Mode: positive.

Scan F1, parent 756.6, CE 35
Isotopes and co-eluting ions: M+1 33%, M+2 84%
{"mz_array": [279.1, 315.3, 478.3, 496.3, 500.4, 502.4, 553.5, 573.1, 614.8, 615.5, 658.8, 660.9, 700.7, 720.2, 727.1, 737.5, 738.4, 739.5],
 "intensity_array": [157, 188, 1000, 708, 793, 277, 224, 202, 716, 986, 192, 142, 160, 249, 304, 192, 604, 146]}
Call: Tentative composition C42H79NO8P+. This scan alone may not settle the call. Retention 44.6 min.

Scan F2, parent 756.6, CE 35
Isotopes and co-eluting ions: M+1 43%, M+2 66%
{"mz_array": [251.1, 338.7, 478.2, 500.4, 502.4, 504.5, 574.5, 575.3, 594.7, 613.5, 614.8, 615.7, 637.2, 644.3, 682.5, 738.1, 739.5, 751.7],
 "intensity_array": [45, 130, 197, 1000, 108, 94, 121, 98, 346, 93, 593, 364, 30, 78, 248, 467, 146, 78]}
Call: Tentative composition C42H79NO8P+. This scan alone may not settle the call. Retention 44.5 min.

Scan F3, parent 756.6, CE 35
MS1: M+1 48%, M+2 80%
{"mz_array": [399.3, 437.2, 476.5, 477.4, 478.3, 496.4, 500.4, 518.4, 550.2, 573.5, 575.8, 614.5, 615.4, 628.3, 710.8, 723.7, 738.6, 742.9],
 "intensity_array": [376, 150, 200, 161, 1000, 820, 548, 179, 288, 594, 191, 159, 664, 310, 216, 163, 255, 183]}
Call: Tentative composition C42H79NO8P+. Retention 44.7 min.

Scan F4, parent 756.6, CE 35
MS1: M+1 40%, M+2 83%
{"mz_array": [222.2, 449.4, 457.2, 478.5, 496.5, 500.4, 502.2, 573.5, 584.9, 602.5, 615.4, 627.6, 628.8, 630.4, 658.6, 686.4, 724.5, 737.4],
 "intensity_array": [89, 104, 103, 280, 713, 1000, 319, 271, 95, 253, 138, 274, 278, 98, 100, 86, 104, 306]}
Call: Tentative composition C42H79NO8P+. Retention 44.5 min.

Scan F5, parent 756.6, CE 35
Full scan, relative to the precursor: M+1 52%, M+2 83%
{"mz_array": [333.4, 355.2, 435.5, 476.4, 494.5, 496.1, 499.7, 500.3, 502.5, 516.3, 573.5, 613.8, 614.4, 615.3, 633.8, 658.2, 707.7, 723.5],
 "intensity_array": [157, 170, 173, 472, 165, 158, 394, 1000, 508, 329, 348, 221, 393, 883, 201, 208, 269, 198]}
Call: Tentative composition C42H79NO8P+. This scan alone may not settle the call. Retention 44.4 min.

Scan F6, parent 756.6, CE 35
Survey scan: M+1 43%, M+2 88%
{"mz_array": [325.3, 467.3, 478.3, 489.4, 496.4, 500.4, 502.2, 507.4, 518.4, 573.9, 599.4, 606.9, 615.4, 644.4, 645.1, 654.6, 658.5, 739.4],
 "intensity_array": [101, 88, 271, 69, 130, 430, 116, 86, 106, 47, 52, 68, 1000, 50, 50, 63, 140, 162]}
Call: Tentative composition C42H79NO8P+. This scan alone may not settle the call. Retention 44.4 min.

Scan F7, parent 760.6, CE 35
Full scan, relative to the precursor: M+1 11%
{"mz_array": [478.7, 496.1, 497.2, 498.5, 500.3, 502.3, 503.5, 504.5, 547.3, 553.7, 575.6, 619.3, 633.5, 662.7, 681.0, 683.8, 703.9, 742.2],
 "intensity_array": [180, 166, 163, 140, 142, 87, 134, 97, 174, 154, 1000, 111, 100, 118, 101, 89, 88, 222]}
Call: Tentative composition C42H83NO8P+. This scan alone may not settle the call. Retention 44.9 min.

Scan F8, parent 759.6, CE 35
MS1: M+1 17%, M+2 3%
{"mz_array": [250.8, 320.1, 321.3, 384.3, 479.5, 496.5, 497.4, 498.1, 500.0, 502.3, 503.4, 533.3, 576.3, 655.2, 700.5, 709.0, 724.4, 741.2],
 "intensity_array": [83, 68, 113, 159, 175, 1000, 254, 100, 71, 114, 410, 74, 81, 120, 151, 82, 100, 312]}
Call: Tentative composition C42H81NO8P+. What was isolated is the M+1 isotope of that ion. Retention 45.0 min.

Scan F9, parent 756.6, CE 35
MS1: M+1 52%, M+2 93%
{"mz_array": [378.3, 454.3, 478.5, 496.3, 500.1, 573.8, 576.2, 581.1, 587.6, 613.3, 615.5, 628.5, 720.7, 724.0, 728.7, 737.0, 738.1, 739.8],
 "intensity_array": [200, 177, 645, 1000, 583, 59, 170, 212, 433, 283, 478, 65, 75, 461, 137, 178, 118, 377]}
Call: Tentative composition C42H79NO8P+. This scan alone may not settle the call. Retention 44.7 min.

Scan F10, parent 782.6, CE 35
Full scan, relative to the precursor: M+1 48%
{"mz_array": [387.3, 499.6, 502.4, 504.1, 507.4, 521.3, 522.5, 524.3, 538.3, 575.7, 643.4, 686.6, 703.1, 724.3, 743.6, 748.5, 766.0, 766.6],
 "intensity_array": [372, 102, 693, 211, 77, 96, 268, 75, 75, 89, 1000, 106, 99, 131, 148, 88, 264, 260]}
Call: Tentatively the lipid PE 37:1 (C42H82NO8P, [M+Na]+). This ion alone may not settle the call. Retention 44.8 min.

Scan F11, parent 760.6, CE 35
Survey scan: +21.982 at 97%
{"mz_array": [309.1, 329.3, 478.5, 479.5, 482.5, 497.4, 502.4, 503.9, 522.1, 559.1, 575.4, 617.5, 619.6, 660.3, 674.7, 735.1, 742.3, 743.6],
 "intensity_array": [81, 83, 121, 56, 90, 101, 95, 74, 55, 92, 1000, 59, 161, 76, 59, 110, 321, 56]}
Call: Tentative composition C42H83NO8P+. Likely class: Glycerophospholipids. Retention 44.8 min.

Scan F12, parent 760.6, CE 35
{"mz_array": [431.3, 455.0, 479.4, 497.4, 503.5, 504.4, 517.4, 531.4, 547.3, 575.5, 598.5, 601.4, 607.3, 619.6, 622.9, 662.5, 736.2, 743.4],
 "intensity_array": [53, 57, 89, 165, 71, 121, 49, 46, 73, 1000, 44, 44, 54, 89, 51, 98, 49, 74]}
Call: Tentative composition C42H83NO8P+. This scan alone may not settle the call. Retention 44.8 min.

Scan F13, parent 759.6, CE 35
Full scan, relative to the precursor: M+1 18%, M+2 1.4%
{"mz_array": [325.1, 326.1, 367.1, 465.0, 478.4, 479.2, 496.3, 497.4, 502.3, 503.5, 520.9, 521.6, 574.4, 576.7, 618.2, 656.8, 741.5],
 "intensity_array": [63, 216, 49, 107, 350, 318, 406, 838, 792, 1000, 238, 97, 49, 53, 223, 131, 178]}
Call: Tentative composition C42H81NO8P+. What was isolated is the M+1 isotope of that ion. Retention 45.0 min.

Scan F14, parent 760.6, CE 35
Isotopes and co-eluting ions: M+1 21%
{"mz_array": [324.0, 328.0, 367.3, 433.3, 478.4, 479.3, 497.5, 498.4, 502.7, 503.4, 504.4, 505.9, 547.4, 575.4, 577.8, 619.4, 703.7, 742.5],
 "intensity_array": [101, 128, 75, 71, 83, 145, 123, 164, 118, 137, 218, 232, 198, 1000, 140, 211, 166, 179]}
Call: Tentative composition C42H83NO8P+. This scan alone may not settle the call. Retention 44.9 min.

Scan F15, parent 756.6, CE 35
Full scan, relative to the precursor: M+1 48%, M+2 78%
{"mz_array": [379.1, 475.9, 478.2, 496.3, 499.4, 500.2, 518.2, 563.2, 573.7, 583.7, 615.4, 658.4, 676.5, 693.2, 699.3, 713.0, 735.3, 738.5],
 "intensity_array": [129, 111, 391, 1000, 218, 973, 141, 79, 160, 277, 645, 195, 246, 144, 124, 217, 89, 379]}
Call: Tentative composition C42H79NO8P+. This scan alone may not settle the call. Retention 44.6 min.

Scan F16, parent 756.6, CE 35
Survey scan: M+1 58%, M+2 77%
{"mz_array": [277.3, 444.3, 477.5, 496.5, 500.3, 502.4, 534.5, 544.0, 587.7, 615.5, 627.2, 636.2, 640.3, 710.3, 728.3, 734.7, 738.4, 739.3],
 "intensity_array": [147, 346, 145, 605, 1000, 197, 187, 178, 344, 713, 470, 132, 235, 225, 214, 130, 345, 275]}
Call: Tentative composition C42H79NO8P+. This scan alone may not settle the call. Retention 44.5 min.

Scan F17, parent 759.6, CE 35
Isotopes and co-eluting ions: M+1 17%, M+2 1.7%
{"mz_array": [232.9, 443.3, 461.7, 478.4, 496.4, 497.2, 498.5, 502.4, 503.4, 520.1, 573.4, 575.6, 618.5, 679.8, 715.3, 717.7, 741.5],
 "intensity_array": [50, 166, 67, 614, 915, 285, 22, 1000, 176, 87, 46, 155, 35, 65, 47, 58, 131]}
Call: Tentative composition C42H81NO8P+. What was isolated is the M+1 isotope of that ion. Retention 45.1 min.

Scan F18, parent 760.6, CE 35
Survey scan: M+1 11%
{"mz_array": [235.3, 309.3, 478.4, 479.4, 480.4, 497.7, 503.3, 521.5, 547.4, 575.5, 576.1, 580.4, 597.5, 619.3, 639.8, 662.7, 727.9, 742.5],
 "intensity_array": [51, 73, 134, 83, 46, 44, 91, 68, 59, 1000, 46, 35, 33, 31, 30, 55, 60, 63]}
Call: Tentative composition C42H83NO8P+. This scan alone may not settle the call. Retention 44.8 min.

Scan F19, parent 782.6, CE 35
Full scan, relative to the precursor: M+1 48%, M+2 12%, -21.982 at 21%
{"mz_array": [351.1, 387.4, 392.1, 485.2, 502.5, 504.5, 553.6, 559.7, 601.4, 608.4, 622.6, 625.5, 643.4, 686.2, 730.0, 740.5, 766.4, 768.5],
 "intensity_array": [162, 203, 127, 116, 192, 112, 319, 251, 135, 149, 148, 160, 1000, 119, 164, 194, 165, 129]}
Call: Tentatively the lipid PE 37:1 (C42H82NO8P, [M+Na]+). This ion alone may not settle the call. Retention 44.8 min.

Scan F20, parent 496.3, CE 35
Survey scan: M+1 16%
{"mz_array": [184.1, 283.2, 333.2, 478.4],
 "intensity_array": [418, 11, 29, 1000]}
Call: Tentative composition C24H51NO7P+. Retention 43.3 min.

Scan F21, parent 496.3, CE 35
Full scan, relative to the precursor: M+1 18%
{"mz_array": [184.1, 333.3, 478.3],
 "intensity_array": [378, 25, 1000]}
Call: Ion formula C24H51NO7P+; adduct and structure open. This scan alone may not settle the call. Retention 43.2 min.

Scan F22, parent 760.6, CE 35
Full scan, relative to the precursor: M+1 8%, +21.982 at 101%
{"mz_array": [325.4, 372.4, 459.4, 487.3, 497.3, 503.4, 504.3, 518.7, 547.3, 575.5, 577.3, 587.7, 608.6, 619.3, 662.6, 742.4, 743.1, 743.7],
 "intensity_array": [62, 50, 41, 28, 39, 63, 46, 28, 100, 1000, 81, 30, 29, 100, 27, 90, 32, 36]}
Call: Tentative composition C42H83NO8P+. This scan alone may not settle the call. Retention 45.0 min.

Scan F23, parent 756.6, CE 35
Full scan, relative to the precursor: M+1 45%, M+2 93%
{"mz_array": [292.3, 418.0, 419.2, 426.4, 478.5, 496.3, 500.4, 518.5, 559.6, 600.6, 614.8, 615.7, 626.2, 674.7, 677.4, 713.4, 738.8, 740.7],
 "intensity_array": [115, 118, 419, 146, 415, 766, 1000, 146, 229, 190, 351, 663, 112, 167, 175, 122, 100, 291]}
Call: Tentative composition C42H79NO8P+. This scan alone may not settle the call. Retention 44.4 min.

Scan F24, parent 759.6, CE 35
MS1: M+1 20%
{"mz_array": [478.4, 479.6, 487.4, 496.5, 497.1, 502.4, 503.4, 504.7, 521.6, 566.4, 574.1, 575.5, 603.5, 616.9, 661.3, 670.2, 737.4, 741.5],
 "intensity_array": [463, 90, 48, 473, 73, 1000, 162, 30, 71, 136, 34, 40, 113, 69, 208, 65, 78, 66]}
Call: Tentative composition C42H81NO8P+. What was isolated is the M+1 isotope of that ion. Retention 45.0 min.

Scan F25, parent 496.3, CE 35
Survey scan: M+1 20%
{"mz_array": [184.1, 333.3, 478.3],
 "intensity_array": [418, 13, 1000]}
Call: Ion formula C24H51NO7P+; adduct and structure open. This scan alone may not settle the call. Retention 43.2 min.

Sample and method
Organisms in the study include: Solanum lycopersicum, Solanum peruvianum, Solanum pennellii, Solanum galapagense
Mass spectrometer: LTQ-FT (Thermo Fisher Scientific)
Sample metadata: tissue: fruit; organism: Solanum lycopersicum; cultivar: Micro-Tom
Study: Comparison of fruit metabolites among tomato varieties 2
